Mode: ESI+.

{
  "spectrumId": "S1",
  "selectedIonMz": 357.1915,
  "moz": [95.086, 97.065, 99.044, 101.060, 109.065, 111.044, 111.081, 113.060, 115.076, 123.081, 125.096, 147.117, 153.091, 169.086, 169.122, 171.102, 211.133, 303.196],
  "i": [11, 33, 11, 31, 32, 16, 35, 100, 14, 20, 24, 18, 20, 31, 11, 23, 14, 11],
  "ion": ["C7H11+", "C6H9O+", "C5H7O2+", "C5H9O2+", "C7H9O+", "C6H7O2+", "C7H11O+", "C6H9O2+", "C6H11O2+", "", "C8H13O+", "C11H15+", "C9H13O2+", "C9H13O3+", "C10H17O2+", "C9H15O3+", "C12H19O3+", ""]
}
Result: Ion formula probably C18H29O7+. Another ion of the same compound would help confirm this. Estimated probability 0.64. Retention time: 302 s.

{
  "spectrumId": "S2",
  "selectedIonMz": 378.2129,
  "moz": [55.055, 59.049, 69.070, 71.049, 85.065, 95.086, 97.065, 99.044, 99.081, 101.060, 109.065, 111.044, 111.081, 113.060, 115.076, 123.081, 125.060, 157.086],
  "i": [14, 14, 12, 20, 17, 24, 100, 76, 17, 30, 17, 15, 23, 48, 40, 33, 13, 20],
  "ion": ["C4H7+", "C3H7O+", "C5H9+", "C4H7O+", "C5H9O+", "C7H11+", "C6H9O+", "C5H7O2+", "C6H11O+", "C5H9O2+", "C7H9O+", "C6H7O2+", "C7H11O+", "C6H9O2+", "C6H11O2+", "", "C7H9O2+", "C8H13O3+"]
}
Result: Ion formula probably C17H32NO8+. Estimated probability 0.60. Retention time: 296 s.

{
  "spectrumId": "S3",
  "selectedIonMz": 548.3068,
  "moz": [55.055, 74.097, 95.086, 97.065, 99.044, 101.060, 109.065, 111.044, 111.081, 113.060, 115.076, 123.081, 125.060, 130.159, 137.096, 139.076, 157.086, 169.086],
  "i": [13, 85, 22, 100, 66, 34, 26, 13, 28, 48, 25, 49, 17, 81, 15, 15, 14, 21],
  "ion": ["C4H7+", "", "C7H11+", "C6H9O+", "C5H7O2+", "C5H9O2+", "C7H9O+", "C6H7O2+", "C7H11O+", "C6H9O2+", "C6H11O2+", "", "C7H9O2+", "", "C9H13O+", "C8H11O2+", "C8H13O3+", "C9H13O3+"]
}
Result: Ion formula probably C26H46NO11+. Estimated probability 0.52. Retention time: 358 s.

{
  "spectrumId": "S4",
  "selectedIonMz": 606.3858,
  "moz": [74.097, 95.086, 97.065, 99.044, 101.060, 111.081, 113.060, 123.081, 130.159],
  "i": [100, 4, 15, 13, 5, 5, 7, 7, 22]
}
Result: Fragments with one fitting formula: 130.159 C8H20N+, 101.060 C5H9O2+, 74.097 C4H12N+. Candidate ion formulas, none certain: C30H56NO11+, score 0.15. Retention time: 470 s.

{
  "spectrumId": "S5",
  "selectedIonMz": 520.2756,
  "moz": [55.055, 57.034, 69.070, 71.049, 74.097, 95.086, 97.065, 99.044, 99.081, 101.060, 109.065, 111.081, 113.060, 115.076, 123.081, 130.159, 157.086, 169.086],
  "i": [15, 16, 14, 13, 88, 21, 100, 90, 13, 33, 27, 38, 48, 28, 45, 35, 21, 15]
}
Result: Fragments with one fitting formula: 130.159 C8H20N+, 101.060 C5H9O2+, 95.086 C7H11+, 74.097 C4H12N+, 69.070 C5H9+, 57.034 C3H5O+, 55.055 C4H7+. Candidate ion formulas, none certain: C24H42NO11+, score 0.45. Retention time: 388 s.

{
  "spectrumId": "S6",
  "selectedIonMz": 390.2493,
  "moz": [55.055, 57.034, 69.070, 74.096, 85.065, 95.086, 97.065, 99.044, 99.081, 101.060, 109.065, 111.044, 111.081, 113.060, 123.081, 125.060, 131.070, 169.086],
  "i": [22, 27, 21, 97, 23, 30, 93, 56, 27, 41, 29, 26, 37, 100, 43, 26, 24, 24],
  "ion": ["C4H7+", "C3H5O+", "C5H9+", "", "C5H9O+", "C7H11+", "C6H9O+", "C5H7O2+", "C6H11O+", "C5H9O2+", "C7H9O+", "C6H7O2+", "C7H11O+", "C6H9O2+", "", "C7H9O2+", "C6H11O3+", "C9H13O3+"]
}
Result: Composition C19H36NO7+; not identified further. This scan alone may not settle the call. Estimated probability 0.93. Retention time: 405 s.

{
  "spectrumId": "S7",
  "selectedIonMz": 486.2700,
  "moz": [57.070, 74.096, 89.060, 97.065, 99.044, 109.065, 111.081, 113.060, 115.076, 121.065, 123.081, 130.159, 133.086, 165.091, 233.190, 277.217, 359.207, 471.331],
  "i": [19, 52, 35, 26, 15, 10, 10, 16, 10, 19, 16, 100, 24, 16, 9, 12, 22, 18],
  "ion": ["C4H9+", "C4H12N+", "C4H9O2+", "C6H9O+", "C5H7O2+", "C7H9O+", "C7H11O+", "C6H9O2+", "C6H11O2+", "C8H9O+", "", "C8H20N+", "C6H13O3+", "C10H13O2+", "C16H25O+", "C18H29O2+", "C18H31O7+", ""]
}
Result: Ion formula probably C24H40NO9+. Estimated probability 0.54. Retention time: 371 s.

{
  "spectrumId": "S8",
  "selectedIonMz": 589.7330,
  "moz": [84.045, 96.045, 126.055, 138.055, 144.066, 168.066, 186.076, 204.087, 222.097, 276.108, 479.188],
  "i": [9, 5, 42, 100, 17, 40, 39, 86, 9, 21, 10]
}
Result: Fragments with one fitting formula: 144.066 C6H10NO3+, 84.045 C4H6NO+. Retention time: 63 s.

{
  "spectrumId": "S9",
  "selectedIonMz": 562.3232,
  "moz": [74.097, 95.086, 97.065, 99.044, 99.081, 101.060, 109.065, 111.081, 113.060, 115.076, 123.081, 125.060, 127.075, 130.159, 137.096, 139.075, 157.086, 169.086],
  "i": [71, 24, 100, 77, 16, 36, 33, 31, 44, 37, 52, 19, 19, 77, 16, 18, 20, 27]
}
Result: Fragments with one fitting formula: 130.159 C8H20N+, 95.086 C7H11+, 74.097 C4H12N+. Candidate ion formulas, none certain: C27H48NO11+, score 0.27. Retention time: 356 s.

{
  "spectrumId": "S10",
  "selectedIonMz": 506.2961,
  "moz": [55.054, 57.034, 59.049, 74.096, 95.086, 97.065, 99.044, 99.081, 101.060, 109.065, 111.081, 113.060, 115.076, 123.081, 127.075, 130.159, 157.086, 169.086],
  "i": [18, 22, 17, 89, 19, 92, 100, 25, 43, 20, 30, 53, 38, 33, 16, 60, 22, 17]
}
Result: Fragments with one fitting formula: 130.159 C8H20N+, 95.086 C7H11+, 74.096 C4H12N+, 59.049 C3H7O+, 57.034 C3H5O+, 55.054 C4H7+. Candidate ion formulas, none certain: C24H44NO10+, score 0.44. Retention time: 414 s.

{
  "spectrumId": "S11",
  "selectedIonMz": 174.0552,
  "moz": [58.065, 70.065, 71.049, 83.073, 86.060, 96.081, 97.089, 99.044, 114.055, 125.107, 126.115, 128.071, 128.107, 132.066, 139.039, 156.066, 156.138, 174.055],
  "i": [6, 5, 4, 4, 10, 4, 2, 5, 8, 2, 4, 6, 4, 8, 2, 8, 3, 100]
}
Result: Ion formula probably C10H8NO2+. Retention time: 71 s.

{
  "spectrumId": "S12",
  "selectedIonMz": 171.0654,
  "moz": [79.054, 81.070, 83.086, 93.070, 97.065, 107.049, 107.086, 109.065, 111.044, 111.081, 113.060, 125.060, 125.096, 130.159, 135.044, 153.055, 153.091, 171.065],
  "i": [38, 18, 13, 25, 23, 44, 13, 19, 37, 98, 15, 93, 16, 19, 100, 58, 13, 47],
  "ion": ["C6H7+ loss of C2H4O4", "C6H9+ loss of C2H2O4", "C6H11+ loss of C2O4", "C7H9+ loss of CH2O4", "C6H9O+ loss of C2H2O3", "C7H7O+ loss of CH2O2 + H2O", "", "C7H9O+ loss of CH2O3", "C6H7O2+ loss of C2H4O2", "", "C6H9O2+ loss of C2H2O2", "C7H9O2+ loss of CH2O2", "", "", "C8H7O2+ loss of 2 H2O", "C8H9O3+ loss of H2O", "", "precursor"]
}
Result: Likely formula C8H10O4 ([M+H]+, ion C8H11O4+). Estimated probability 0.77. Retention time: 189 s.

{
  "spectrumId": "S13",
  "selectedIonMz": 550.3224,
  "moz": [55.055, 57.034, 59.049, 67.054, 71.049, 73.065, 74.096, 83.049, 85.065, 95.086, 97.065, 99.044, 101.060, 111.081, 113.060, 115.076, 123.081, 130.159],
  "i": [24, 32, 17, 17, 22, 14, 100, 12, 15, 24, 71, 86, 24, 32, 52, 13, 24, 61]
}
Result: Fragments with one fitting formula: 130.159 C8H20N+, 95.086 C7H11+, 74.096 C4H12N+, 67.054 C5H7+, 59.049 C3H7O+, 57.034 C3H5O+, 55.055 C4H7+. Candidate ion formulas, none certain: C26H48NO11+, score 0.33. Retention time: 473 s.

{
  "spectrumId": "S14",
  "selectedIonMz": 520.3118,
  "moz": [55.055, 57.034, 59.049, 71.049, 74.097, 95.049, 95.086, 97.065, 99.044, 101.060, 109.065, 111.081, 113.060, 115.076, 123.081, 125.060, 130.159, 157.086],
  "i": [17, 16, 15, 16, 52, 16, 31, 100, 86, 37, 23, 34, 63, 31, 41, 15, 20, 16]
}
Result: Fragments with one fitting formula: 130.159 C8H20N+, 101.060 C5H9O2+, 95.086 C7H11+, 74.097 C4H12N+, 59.049 C3H7O+, 57.034 C3H5O+, 55.055 C4H7+. Candidate ion formulas, none certain: C25H46NO10+, score 0.42. Retention time: 367 s.

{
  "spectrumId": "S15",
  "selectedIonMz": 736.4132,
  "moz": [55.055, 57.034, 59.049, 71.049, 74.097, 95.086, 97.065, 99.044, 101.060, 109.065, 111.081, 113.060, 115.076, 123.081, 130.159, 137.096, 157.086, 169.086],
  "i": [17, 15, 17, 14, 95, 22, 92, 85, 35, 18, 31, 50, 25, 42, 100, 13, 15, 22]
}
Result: Fragments with one fitting formula: 130.159 C8H20N+, 109.065 C7H9O+, 95.086 C7H11+, 74.097 C4H12N+, 59.049 C3H7O+, 57.034 C3H5O+, 55.055 C4H7+. Candidate ion formulas, none certain: C35H62NO15+, score 0.28. Retention time: 456 s.

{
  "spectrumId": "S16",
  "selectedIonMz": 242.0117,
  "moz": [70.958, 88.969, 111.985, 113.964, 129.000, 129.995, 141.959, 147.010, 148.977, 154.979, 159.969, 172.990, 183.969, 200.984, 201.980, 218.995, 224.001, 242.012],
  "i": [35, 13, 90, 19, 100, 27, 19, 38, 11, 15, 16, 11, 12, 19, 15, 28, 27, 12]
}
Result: Losses from the precursor: H2O to 224.001. Candidate ion formulas, none certain: C9H8NO5S+, score 0.88. The first would be C9H7NO5S as [M+H]+. Under C9H8NO5S+: assigned ions: 224.001 C9H6NO4S+, 201.980 C6H4NO5S+, 200.984 C7H5O5S+, 172.990 C6H5O4S+, 159.969 C4H2NO4S+, 141.959 C4NO3S+, 129.995 C4H4NO2S+, 129.000 C5H5O2S+, 113.964 C3NO2S+, 111.985 C4H2NOS+, 88.969 C2HO2S+. Retention time: 124 s.

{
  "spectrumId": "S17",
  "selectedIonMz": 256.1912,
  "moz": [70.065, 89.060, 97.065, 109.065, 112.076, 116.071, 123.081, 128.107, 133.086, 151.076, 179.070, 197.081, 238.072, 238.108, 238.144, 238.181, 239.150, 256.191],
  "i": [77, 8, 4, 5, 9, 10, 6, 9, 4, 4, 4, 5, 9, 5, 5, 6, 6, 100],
  "ion": ["C4H8N+", "", "C6H9O+", "C7H9O+", "C6H10NO+", "C5H10NO2+", "", "C7H14NO+", "", "", "", "", "", "", "", "C14H24NO2+ loss of H2O", "", "precursor"]
}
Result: Likely formula C14H25NO3 ([M+H]+, ion C14H26NO3+). Estimated probability 0.86. Retention time: 155 s.

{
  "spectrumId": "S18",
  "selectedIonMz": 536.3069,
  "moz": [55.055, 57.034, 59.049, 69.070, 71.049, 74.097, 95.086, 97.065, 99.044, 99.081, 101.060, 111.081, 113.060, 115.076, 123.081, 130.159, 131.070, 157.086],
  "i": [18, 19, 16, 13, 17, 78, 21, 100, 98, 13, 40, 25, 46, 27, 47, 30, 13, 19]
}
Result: Fragments with one fitting formula: 130.159 C8H20N+, 95.086 C7H11+, 74.097 C4H12N+, 69.070 C5H9+, 59.049 C3H7O+, 57.034 C3H5O+, 55.055 C4H7+. Candidate ion formulas, none certain: C25H46NO11+, score 0.48. Retention time: 409 s.

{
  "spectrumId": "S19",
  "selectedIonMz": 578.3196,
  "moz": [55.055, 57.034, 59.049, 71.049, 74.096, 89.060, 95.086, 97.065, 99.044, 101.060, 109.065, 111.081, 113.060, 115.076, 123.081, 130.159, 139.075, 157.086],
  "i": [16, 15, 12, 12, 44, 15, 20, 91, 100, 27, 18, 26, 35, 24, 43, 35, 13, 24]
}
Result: Fragments with one fitting formula: 130.159 C8H20N+, 95.086 C7H11+, 89.060 C4H9O2+, 74.096 C4H12N+, 59.049 C3H7O+, 57.034 C3H5O+, 55.055 C4H7+. Candidate ion formulas, none certain: C27H48NO12+, score 0.26. Retention time: 396 s.

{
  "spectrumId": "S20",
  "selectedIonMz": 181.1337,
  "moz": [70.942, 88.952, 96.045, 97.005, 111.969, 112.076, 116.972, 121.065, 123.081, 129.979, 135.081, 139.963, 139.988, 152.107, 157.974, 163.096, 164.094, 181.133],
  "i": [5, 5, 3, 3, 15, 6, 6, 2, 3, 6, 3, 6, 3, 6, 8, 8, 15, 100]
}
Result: Ion formula probably C10H17N2O+. Retention time: 132 s.

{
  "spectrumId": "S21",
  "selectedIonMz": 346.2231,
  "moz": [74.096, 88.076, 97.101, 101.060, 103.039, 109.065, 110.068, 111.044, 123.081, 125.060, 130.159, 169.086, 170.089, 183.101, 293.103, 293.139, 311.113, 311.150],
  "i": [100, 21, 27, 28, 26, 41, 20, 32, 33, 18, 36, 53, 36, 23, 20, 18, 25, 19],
  "ion": ["C4H12N+", "C4H10NO+", "C7H13+", "C5H9O2+", "C4H7O3+", "C7H9O+", "", "C6H7O2+", "", "C7H9O2+", "C8H20N+", "C9H13O3+", "", "C10H15O3+", "", "", "", ""]
}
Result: Ion formula probably C17H32NO6+. This scan alone may not settle the call. Estimated probability 0.88. Retention time: 197 s.

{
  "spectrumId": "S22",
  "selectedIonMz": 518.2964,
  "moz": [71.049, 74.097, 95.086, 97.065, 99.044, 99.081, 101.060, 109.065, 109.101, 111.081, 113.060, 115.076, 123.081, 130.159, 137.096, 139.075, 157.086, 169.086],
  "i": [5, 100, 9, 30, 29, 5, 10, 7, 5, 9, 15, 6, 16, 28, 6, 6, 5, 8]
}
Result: Fragments with one fitting formula: 157.086 C8H13O3+, 130.159 C8H20N+, 109.101 C8H13+, 101.060 C5H9O2+, 95.086 C7H11+, 74.097 C4H12N+. Candidate ion formulas, none certain: C25H44NO10+, score 0.42. Retention time: 460 s.

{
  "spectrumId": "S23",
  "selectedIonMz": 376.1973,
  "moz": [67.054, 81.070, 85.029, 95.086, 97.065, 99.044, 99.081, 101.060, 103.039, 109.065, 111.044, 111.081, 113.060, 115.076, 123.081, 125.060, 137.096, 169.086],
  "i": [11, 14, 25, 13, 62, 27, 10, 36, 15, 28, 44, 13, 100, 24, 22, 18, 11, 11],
  "ion": ["C5H7+", "C6H9+", "C4H5O2+", "C7H11+", "C6H9O+", "C5H7O2+", "C6H11O+", "C5H9O2+", "C4H7O3+", "C7H9O+", "C6H7O2+", "C7H11O+", "C6H9O2+", "C6H11O2+", "", "C7H9O2+", "C9H13O+", "C9H13O3+"]
}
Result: Likely formula C17H26O8 ([M+NH4]+, ion C17H30NO8+). Estimated probability 0.90. Retention time: 381 s.

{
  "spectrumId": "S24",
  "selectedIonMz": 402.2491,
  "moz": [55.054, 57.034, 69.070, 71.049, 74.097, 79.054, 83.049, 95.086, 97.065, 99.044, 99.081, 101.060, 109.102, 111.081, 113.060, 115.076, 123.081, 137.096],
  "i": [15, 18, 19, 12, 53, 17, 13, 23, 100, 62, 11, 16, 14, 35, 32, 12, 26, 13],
  "ion": ["C4H7+", "C3H5O+", "C5H9+", "C4H7O+", "", "C6H7+", "C5H7O+", "C7H11+", "C6H9O+", "C5H7O2+", "C6H11O+", "C5H9O2+", "C8H13+", "C7H11O+", "C6H9O2+", "C6H11O2+", "", "C9H13O+"]
}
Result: Ion formula probably C20H36NO7+. Estimated probability 0.76. Retention time: 435 s.

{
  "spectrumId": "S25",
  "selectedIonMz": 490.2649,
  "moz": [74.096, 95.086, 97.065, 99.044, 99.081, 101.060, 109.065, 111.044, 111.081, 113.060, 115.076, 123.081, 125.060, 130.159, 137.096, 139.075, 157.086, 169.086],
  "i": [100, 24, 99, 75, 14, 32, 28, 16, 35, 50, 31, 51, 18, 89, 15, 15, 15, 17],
  "ion": ["", "C7H11+", "C6H9O+", "C5H7O2+", "C6H11O+", "C5H9O2+", "C7H9O+", "C6H7O2+", "C7H11O+", "C6H9O2+", "C6H11O2+", "", "C7H9O2+", "", "C9H13O+", "C8H11O2+", "C8H13O3+", "C9H13O3+"]
}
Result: Ion formula probably C23H40NO10+. Estimated probability 0.57. Retention time: 371 s.

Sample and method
Source given for the study: Cyanobacteria
Instrument: Q Exactive
Preparation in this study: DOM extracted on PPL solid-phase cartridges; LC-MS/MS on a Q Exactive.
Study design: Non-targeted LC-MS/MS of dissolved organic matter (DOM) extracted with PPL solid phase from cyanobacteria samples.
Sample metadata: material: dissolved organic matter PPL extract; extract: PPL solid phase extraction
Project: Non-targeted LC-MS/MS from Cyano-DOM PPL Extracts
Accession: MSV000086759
